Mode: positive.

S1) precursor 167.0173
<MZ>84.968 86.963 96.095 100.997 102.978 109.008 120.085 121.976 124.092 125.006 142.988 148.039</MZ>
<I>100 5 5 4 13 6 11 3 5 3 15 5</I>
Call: Likely inorganic or metal-containing ion. A better scan would help confirm this. (p = 0.76). tR 4.1 min.

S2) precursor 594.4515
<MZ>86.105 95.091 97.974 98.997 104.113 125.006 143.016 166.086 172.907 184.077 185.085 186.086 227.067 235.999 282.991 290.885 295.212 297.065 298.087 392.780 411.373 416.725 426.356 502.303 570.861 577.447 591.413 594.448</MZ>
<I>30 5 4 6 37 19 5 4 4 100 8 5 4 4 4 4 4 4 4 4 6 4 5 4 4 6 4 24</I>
<annotation>"" "" "" "" "" "" "" "C9H12NO2+" "" "C12H10NO+" "" "" "C7H16O6P+" "" "" "" "" "" "" "" "" "" "C25H48NO4+" "" "" "" "" "C31H65NO7P+ precursor"</annotation>
Call: Likely formula C31H64NO7P ([M+H]+, ion C31H65NO7P+). Class: Glycerophospholipids. A better scan would help confirm this. (p = 0.84). tR 4.2 min.

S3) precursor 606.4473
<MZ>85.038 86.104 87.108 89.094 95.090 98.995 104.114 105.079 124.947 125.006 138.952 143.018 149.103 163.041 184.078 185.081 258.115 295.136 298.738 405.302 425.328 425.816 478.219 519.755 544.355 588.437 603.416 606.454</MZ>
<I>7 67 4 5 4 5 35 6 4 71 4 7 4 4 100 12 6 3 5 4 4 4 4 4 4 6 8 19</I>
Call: The ion is C32H65NO7P+. A better scan would help confirm this. Some main peaks are unassigned, so the spectrum may be mixed. tR 4.0 min.

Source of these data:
Species: Mus musculus
Acquired on: impact
Preparation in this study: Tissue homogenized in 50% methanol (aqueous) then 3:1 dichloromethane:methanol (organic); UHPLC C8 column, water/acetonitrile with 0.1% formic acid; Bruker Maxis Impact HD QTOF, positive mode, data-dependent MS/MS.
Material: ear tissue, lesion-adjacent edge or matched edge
Extract: organic (dichloromethane:methanol 3:1)
Treatment: Leishmania major infection
Time: 8 weeks post-infection
Project: Leishmania major ear infection Apr 2017
Keywords: cutaneous leishmaniasis, ear
